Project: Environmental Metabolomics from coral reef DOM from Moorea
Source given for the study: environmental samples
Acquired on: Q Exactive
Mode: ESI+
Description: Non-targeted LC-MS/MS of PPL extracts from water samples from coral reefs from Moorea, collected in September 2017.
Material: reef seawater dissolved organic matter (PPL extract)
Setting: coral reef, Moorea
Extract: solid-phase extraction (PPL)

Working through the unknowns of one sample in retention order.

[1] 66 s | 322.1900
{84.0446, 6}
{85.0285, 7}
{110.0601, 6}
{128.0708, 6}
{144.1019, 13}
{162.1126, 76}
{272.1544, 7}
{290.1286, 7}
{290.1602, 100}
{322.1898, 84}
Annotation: By mass alone: 162.1126 C7H16NO3+, 144.1019 C7H14NO2+, 128.0708 C6H10NO2+, 110.0601 C6H8NO+, 85.0285 C4H5O2+, 84.0446 C4H6NO+.

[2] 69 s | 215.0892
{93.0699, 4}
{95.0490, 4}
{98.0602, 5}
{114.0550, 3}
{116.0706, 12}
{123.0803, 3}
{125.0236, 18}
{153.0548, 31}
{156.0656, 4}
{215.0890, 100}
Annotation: Ion formula probably C8H16NaO5+.

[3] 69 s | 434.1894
{127.0866, 9} <C6H11N2O+>
{169.0973, 24} <C8H13N2O2+>
{201.0691, 14}
{215.0887, 4} <C14H15S+>
{242.1007, 5} <C15H16NS+>
{272.1422, 4} <C12H22N3O2S+>
{306.1308, 5} <C12H24N3O2S2+>
{323.1569, 11} <C12H27N4O2S2+>
{416.1801, 7} <C17H30N5O3S2+>
{434.1903, 100} <precursor>
Annotation: C17H32N5O4S2+; most likely C17H31N5O4S2 as [M+H]+. No structure assigned. Estimated probability 0.85.

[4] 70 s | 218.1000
{84.0446, 67} <C4H6NO+>
{85.0286, 31} <C4H5O2+>
{98.0602, 24} <C5H8NO+>
{99.0441, 32} <C5H7O2+>
{111.0442, 28} <C6H7O2+>
{126.0550, 100} <C6H8NO2+>
{138.0550, 88} <C7H8NO2+>
{158.0816, 29} <C7H12NO3+>
{168.0655, 34} <C8H10NO3+>
{182.0815, 23} <C9H12NO3+>
Annotation: C9H16NO5+; most likely C9H15NO5 as [M+H]+. No structure assigned. Estimated probability 0.77.

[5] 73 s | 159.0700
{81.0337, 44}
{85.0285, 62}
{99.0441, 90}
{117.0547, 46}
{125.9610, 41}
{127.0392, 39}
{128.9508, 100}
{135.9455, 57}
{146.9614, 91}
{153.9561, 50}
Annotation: Likely inorganic or metal-containing ion. A better scan would help confirm this. Estimated probability 0.78.

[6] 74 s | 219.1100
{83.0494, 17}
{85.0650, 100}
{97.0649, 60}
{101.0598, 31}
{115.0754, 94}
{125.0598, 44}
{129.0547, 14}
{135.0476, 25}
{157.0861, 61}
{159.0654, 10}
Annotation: By mass alone: 159.0654 C7H11O4+, 157.0861 C8H13O3+, 125.0598 C7H9O2+, 115.0754 C6H11O2+, 101.0598 C5H9O2+, 97.0649 C6H9O+, 85.0650 C5H9O+, 83.0494 C5H7O+.

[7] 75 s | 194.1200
{120.0806, 1} <C8H10N+>
{121.0887, 5} <C8H11N+•>
{121.9894, 3}
{135.0441, 11} <C8H7O2+>
{141.9702, 2}
{162.0915, 2} <C10H12NO+>
{170.9724, 2}
{176.0707, 1}
{176.1069, 3} <C11H14NO+>
{194.1176, 100} <precursor>
Annotation: C11H16NO2+; most likely C11H15NO2 as [M+H]+. No structure assigned. Estimated probability 0.88.

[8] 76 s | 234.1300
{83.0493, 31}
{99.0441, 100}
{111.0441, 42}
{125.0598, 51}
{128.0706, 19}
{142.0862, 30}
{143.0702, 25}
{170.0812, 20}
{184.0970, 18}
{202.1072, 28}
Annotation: No confident match or formula.

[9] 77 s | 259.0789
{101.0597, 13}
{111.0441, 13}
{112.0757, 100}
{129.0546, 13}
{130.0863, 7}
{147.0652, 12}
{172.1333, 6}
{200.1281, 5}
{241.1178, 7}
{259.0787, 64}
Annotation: Ion formula probably C9H16NaO7+. This ion alone may not settle the call.

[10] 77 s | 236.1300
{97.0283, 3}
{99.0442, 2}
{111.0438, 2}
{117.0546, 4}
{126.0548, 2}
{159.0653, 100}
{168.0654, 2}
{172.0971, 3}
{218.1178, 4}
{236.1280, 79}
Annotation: Ion formula probably C13H18NO3+.

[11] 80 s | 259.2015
{84.0809, 4} <C5H10N+>
{101.0598, 10} <C5H9O2+>
{111.0441, 8} <C6H7O2+>
{112.0757, 100} <C6H10NO+>
{129.0547, 11} <C6H9O3+>
{130.0863, 7} <C6H12NO2+>
{147.0652, 12}
{172.1334, 5} <C9H18NO2+>
{200.1281, 4} <C10H18NO3+>
{259.2014, 89} <precursor>
Annotation: Ion formula probably C13H27N2O3+. Estimated probability 0.84.

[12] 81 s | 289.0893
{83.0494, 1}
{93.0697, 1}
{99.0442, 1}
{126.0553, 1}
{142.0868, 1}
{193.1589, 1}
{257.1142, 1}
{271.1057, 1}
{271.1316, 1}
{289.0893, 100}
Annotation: Composition C10H18NaO8+; not identified further. This ion alone may not settle the call.

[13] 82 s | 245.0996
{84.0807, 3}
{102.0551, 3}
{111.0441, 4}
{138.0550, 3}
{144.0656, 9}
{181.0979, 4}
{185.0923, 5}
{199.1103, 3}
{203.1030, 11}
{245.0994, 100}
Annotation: By mass alone: 138.0550 C7H8NO2+, 102.0551 C4H8NO2+, 84.0807 C5H10N+.

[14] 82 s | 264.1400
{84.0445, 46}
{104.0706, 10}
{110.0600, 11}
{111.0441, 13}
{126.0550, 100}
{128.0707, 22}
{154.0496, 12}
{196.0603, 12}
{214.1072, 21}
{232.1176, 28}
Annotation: By mass alone: 110.0600 C6H8NO+, 84.0445 C4H6NO+.

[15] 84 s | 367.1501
{144.0809, 48} <C10H10N+>
{156.0809, 37} <C11H10N+>
{188.0703, 45} <C11H10NO2+>
{202.0863, 37} <C12H12NO2+>
{229.0973, 63} <C13H13N2O2+>
{230.0813, 100} <C13H12NO3+>
{247.1079, 47} <C13H15N2O3+>
{295.1642, 39} <C15H23N2O4+>
{332.1127, 34} <C17H18NO6+>
{367.1505, 95} <precursor>
Annotation: Tentatively Tryptophan 2-C-mannoside, NC(Cc1c(C2OC(CO)C(O)C(O)C2O)[nH]c2ccccc12)C(=O)O (C17H22N2O7, [M+H]+). Estimated probability 0.57.
Chance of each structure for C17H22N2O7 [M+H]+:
  Tryptophan 2-C-mannoside, NC(Cc1c(C2OC(CO)C(O)C(O)C2O)[nH]c2ccccc12)C(=O)O (0.57)
  O=C(O)C1Cc2c([nH]c3ccccc23)C(C(O)C(O)C(O)C(O)CO)N1 (0.10)
  1-beta-D-Glucopyranosyl-L-tryptophan, NC(Cc1cn(C2OC(CO)C(O)C(O)C2O)c2ccccc12)C(=O)O (0.06)
  none of these (0.27)

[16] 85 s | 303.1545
{100.0756, 4} <C5H10NO+>
{110.0601, 4} <C6H8NO+>
{152.0708, 6} <C8H10NO2+>
{167.0816, 11} <C8H11N2O2+>
{208.0966, 5} <C11H14NO3+>
{209.0921, 12} <C10H13N2O3+>
{243.1349, 6} <C11H19N2O4+>
{271.1289, 6} <C12H19N2O5+>
{285.1474, 6}
{303.1563, 100} <precursor>
Annotation: Ion formula probably C13H23N2O6+. Estimated probability 0.52.

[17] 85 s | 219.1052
{83.0493, 8} <C5H7O+>
{85.0649, 74} <C5H9O+>
{97.0648, 35} <C6H9O+>
{101.0597, 24} <C5H9O2+>
{115.0754, 13} <C6H11O2+>
{125.0598, 23} <C7H9O2+>
{129.0546, 11} <C6H9O3+>
{135.0474, 19} <C5H11O2S+>
{157.0860, 14} <C8H13O3+>
{219.1046, 100} <precursor>
Annotation: Ion formula probably C10H19O3S+. A better scan would help confirm this. Estimated probability 0.86.

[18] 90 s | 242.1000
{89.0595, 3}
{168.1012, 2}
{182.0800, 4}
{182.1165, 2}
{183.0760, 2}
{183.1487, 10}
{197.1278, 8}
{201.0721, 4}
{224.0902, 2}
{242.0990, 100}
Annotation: Ion formula probably C9H17NNaO5+. A better scan would help confirm this.

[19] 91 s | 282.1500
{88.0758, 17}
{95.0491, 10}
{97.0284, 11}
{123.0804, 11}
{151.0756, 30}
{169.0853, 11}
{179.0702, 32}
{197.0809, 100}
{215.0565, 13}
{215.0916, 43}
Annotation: By mass alone: 123.0804 C8H11O+, 97.0284 C5H5O2+, 95.0491 C6H7O+, 88.0758 C4H10NO+.

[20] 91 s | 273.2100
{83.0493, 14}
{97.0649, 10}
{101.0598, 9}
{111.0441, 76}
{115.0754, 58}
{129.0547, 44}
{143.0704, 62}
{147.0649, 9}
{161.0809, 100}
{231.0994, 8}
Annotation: No confident match or formula.

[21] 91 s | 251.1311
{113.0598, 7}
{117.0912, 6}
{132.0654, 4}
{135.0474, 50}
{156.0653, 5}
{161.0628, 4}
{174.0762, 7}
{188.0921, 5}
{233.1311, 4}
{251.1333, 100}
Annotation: By mass alone: 117.0912 C6H13O2+. Candidate ion formulas, none certain: C11H23O4S+, score 0.23.

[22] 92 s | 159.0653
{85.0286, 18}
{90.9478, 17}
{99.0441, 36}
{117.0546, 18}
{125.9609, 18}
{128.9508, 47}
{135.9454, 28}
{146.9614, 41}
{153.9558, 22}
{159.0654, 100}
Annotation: Composition C7H11O4+; not identified further. Possibly formed in the source.

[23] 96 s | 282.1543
{88.0757, 57}
{97.0285, 45} <C5H5O2+>
{127.0391, 27} <C6H7O3+>
{151.0755, 31} <C9H11O2+>
{179.0710, 22} <C10H11O3+>
{197.0808, 100} <C10H13O4+>
{215.0565, 41}
{215.0913, 49} <C10H15O5+>
{246.1319, 29}
{264.1242, 24}
Annotation: Ion formula probably C11H24NO7+. Estimated probability 0.76.

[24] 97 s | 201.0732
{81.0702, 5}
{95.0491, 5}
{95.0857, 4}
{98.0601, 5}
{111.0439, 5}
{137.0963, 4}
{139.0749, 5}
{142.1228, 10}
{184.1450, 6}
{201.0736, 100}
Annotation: Ion formula probably C7H14NaO5+. A better scan would help confirm this.

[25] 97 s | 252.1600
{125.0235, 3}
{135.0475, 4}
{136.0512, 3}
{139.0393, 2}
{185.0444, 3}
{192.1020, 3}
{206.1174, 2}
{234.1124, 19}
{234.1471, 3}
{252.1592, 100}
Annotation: Precursor loses C2H6O to 206.1174. By mass alone: 139.0393 C7H7O3+, 125.0235 C6H5O3+.

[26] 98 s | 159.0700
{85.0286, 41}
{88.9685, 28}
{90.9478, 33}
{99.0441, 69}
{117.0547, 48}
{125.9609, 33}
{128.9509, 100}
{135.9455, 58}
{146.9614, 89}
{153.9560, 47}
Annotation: Likely inorganic or metal-containing ion. A better scan would help confirm this. Estimated probability 0.78.

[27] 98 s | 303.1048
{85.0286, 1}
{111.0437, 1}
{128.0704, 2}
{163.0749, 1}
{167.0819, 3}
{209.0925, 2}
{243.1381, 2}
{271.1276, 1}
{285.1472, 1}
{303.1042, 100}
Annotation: By mass alone: 167.0819 C8H11N2O2+, 128.0704 C6H10NO2+, 85.0286 C4H5O2+.

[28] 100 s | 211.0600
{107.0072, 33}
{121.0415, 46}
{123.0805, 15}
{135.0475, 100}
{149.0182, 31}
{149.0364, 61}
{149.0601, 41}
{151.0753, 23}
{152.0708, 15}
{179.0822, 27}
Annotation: By mass alone: 123.0805 C8H11O+.

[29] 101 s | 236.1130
{99.0440, 2}
{117.0547, 4}
{121.0760, 4}
{159.0654, 100} <C7H11O4+>
{165.0908, 3}
{176.1071, 2}
{218.1183, 5}
Annotation: Likely triacetin, CC(=O)OCC(COC(C)=O)OC(C)=O (C9H14O6, [M+NH4]+). Estimated probability 0.80.
Chance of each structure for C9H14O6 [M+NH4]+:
  triacetin, CC(=O)OCC(COC(C)=O)OC(C)=O (0.80)
  1,1-diacetyloxypropan-2-yl acetate, CC(=O)OC(C)C(OC(C)=O)OC(C)=O (0.04)
  none of these (0.16)

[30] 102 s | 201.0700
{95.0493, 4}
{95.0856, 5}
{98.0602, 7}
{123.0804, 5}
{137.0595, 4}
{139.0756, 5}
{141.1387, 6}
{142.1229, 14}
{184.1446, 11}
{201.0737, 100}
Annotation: By mass alone: 139.0756 C8H11O2+, 123.0804 C8H11O+, 98.0602 C5H8NO+, 95.0856 C7H11+, 95.0493 C6H7O+.

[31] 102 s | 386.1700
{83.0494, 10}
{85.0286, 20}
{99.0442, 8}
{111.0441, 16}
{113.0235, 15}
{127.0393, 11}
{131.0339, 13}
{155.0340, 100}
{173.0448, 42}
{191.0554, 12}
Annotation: By mass alone: 173.0448 C7H9O5+, 155.0340 C7H7O4+, 127.0393 C6H7O3+, 113.0235 C5H5O3+, 111.0441 C6H7O2+, 99.0442 C5H7O2+, 85.0286 C4H5O2+, 83.0494 C5H7O+.

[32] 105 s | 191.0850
{81.0337, 4} <C5H5O+>
{85.0286, 9} <C4H5O2+>
{87.0442, 29} <C4H7O2+>
{88.0216, 19} <C3H6NS+>
{97.0286, 4} <C5H5O2+>
{99.0441, 8} <C5H7O2+>
{105.0482, 51} <C3H9N2S+>
{127.0390, 5}
{172.9557, 9}
{191.0847, 100} <precursor>
Annotation: C7H15N2O2S+; most likely C7H14N2O2S as [M+H]+. No structure assigned. Estimated probability 0.81.

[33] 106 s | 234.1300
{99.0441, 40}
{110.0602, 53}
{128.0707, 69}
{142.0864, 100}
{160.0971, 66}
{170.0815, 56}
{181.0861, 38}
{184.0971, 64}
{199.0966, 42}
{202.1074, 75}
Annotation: Unknown.

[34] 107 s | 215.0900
{93.0699, 8} <C7H9+>
{95.0492, 10} <C6H7O+>
{107.0857, 8} <C8H11+>
{109.0647, 7} <C7H9O+>
{111.0807, 10} <C7H11O+>
{125.0965, 7}
{153.0912, 12}
{170.0810, 7}
{198.1125, 8}
{215.0896, 100} <precursor>
Annotation: C8H16NaO5+; most likely C8H16O5 as [M+Na]+. No structure assigned. Estimated probability 0.80.
